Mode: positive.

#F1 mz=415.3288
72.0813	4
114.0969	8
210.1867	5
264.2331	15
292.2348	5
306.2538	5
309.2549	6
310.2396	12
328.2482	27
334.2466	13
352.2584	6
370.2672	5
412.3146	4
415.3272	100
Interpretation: Unknown. It comes off at 4.0 min.

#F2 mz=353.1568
121.1042	6
123.0416	10
123.0794	5
123.1160	7	C9H15+
131.0040	5
133.1004	6	C10H13+
177.1290	6
179.1055	5
193.0851	5	C11H13O3+
235.1304	7	C12H20NaO3+
293.1342	5
353.1562	100	C16H26NaO7+ precursor
Interpretation: Tentative composition C16H26NaO7+. Confidence 0.65. It comes off at 5.1 min.

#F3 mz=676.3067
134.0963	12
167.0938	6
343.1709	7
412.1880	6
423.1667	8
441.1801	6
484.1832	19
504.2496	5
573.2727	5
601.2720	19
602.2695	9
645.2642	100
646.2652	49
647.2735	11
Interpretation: Mass differences fit CH5N to 645.2642. By mass alone: 134.0963 C9H12N+. It comes off at 3.0 min.

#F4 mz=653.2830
124.0777	21
140.0698	55	C7H10NO2+
142.0848	67
143.0886	15
148.0766	47	C9H10NO+
154.0854	12	C8H12NO2+
164.0704	50	C9H10NO2+
182.0812	90	C9H12NO3+
183.0829	10
287.1391	100	C16H19N2O3+
288.1396	19
313.1164	16	C14H19NO7+•
321.1422	13
609.2933	17	C32H41N4O8+ (loss of CO2)
Interpretation: Tentative composition C33H41N4O10+. Confidence 0.52. It comes off at 3.2 min.

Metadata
Species: Ceratotherium simum simum
Instrument: maXis
Study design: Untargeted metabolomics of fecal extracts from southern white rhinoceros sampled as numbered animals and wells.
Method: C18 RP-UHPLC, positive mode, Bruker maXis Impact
Extract: methanol
Material: feces
Data set: SD Zoo - TheWilds - Maxis
MassIVE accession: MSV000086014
